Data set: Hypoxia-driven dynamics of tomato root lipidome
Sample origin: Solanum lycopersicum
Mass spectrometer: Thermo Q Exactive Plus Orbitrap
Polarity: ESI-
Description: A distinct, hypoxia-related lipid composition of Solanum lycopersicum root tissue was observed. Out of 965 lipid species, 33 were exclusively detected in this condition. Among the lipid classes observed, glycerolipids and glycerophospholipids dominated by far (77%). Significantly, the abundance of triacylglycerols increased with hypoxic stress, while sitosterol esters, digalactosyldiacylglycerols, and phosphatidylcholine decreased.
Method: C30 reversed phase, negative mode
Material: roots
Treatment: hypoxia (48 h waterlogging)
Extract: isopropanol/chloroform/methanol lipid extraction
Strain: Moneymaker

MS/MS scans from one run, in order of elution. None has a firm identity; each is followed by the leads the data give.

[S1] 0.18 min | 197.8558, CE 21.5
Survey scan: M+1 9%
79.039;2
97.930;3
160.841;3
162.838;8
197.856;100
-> Reads as inorganic or metal-containing ion. Estimated probability 0.80.

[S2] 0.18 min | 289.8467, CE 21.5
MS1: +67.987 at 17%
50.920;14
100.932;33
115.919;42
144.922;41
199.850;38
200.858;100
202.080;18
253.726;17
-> Reads as inorganic or metal-containing ion. Estimated probability 0.80.

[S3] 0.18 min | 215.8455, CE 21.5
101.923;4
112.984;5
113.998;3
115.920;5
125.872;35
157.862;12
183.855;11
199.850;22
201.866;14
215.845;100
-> Reads as inorganic or metal-containing ion. Estimated probability 0.80.

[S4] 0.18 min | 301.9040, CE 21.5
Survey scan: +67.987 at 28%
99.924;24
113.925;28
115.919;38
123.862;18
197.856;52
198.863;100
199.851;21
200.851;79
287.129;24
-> Reads as inorganic or metal-containing ion. Estimated probability 0.80.

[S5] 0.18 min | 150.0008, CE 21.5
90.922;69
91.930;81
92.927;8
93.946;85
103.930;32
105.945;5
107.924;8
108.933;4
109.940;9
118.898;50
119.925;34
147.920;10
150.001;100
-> Reads as inorganic or metal-containing ion. Estimated probability 0.80. The spectrum may be mixed.

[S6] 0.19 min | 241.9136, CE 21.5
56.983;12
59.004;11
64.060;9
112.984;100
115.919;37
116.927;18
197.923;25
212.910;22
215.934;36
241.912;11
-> Reads as inorganic or metal-containing ion. Estimated probability 0.80.

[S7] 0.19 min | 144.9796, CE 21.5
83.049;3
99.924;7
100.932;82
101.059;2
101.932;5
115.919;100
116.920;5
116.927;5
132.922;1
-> Reads as inorganic or metal-containing ion. Estimated probability 0.80. The spectrum may be mixed.

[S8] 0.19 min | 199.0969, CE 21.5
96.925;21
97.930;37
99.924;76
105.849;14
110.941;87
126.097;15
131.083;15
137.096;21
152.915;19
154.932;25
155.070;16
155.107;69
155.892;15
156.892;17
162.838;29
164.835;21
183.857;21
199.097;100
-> Mass differences fit CO2 to 155.107. The spectrum may be mixed.

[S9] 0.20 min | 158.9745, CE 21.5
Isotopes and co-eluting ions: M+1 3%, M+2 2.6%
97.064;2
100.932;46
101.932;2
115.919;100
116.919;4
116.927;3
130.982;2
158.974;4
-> Reads as inorganic or metal-containing ion. Estimated probability 0.80.

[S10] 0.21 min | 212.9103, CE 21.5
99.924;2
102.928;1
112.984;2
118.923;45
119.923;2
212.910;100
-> Reads as inorganic or metal-containing ion. Estimated probability 0.80.

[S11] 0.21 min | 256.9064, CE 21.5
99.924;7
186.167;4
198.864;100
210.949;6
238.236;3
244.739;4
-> Reads as inorganic or metal-containing ion. A better scan would help confirm this. Estimated probability 0.78.

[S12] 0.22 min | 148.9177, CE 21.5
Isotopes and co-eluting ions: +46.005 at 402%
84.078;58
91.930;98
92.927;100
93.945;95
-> Reads as inorganic or metal-containing ion. Estimated probability 0.65.

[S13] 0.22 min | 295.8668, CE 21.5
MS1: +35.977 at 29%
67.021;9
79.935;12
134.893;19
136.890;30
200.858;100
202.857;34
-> Reads as inorganic or metal-containing ion. Estimated probability 0.80.

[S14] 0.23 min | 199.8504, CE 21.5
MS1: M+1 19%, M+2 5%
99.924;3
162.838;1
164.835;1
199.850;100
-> Reads as inorganic or metal-containing ion. A better scan would help confirm this. Estimated probability 0.78.

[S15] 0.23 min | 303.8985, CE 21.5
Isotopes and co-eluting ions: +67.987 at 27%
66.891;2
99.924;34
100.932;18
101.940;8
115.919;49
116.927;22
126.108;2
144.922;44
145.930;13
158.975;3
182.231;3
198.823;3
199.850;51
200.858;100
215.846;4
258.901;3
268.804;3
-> Reads as inorganic or metal-containing ion. Estimated probability 0.80.

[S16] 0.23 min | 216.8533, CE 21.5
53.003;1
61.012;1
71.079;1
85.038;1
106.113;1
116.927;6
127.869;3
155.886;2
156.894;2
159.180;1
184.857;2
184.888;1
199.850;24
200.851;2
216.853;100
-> Reads as inorganic or metal-containing ion. Estimated probability 0.80.

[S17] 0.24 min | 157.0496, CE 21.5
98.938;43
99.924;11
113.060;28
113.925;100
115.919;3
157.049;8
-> Reads as inorganic or metal-containing ion. Estimated probability 0.80. The spectrum may be mixed.

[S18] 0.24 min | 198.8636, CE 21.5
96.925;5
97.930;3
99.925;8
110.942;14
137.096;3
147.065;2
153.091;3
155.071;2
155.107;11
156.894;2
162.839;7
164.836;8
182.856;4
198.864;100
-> Reads as inorganic or metal-containing ion. A better scan would help confirm this. Estimated probability 0.78. The spectrum may be mixed.

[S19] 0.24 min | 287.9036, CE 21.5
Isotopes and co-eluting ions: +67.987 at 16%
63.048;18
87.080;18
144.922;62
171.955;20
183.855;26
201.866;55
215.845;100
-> Reads as inorganic or metal-containing ion. Estimated probability 0.80.

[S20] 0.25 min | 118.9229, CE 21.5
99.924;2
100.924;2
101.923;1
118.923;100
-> Reads as inorganic or metal-containing ion. Estimated probability 0.80.

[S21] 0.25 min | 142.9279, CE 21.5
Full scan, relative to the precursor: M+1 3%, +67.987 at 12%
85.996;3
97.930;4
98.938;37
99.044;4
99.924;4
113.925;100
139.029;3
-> Reads as inorganic or metal-containing ion. Estimated probability 0.80.

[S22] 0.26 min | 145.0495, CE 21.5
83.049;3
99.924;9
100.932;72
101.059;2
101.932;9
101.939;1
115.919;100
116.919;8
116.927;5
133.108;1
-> Reads as inorganic or metal-containing ion. Estimated probability 0.80. The spectrum may be mixed.

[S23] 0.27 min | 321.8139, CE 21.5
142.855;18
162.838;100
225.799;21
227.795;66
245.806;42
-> Reads as inorganic or metal-containing ion. Estimated probability 0.80.

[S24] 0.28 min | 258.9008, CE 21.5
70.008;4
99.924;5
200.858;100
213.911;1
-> Reads as inorganic or metal-containing ion. A better scan would help confirm this. Estimated probability 0.78.

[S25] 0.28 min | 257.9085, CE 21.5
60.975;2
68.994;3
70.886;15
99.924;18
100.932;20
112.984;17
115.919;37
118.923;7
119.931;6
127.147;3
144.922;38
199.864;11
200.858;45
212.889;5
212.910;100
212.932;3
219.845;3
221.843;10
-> Reads as inorganic or metal-containing ion. Estimated probability 0.80.
